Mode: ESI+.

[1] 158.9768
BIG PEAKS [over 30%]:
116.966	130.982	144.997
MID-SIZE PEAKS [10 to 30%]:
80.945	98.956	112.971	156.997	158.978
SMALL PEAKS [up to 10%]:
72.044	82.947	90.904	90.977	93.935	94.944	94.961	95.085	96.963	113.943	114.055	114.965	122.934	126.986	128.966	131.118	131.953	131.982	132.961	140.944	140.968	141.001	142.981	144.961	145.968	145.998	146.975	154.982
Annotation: Likely inorganic or metal-containing ion. Retention time: 0.4 min.

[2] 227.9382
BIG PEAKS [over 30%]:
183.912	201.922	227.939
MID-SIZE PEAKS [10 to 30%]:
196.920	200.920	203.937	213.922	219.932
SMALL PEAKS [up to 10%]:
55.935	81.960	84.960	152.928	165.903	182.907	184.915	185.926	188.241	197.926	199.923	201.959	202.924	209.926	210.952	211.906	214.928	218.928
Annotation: Reads as iron adduct ion (FeC6H5N2O2Cl+). Retention time: 0.3 min.

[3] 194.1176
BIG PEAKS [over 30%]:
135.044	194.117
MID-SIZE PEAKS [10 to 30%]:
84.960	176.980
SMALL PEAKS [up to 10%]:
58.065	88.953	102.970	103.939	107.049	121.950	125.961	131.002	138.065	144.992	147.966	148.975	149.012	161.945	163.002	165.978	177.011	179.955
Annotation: Ion formula C11H16NO2+; adduct and structure open. This scan alone may not settle the call. Retention time: 0.4 min.

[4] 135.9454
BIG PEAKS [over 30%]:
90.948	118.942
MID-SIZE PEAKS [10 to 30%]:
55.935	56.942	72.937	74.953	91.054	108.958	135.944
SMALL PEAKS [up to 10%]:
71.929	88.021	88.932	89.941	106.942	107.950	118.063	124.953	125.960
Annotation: Likely inorganic or metal-containing ion. Retention time: 0.4 min.

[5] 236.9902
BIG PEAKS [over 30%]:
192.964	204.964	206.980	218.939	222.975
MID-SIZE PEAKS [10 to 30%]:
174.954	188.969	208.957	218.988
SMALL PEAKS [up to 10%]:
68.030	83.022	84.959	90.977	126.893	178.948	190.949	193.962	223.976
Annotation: Likely inorganic or metal-containing ion. Retention time: 0.4 min.

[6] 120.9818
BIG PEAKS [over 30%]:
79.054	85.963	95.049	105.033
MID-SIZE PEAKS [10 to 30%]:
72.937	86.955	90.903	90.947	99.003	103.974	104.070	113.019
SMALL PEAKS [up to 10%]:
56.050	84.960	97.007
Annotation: Likely inorganic or metal-containing ion. This scan alone may not settle the call. Retention time: 0.4 min.

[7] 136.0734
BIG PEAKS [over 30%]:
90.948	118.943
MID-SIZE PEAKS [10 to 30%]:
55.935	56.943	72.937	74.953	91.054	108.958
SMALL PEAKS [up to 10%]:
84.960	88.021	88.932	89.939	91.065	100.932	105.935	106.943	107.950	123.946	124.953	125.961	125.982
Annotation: Likely inorganic or metal-containing ion. Retention time: 0.4 min.

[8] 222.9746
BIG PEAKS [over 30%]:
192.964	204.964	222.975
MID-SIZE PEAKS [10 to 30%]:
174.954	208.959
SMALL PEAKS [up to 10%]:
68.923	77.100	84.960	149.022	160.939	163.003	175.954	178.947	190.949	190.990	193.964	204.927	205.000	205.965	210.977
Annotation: Likely inorganic or metal-containing ion. Retention time: 0.4 min.

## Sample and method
Species: Mus musculus
Instrument: Q Exactive HF
Material: pancreatic islets
Dataset: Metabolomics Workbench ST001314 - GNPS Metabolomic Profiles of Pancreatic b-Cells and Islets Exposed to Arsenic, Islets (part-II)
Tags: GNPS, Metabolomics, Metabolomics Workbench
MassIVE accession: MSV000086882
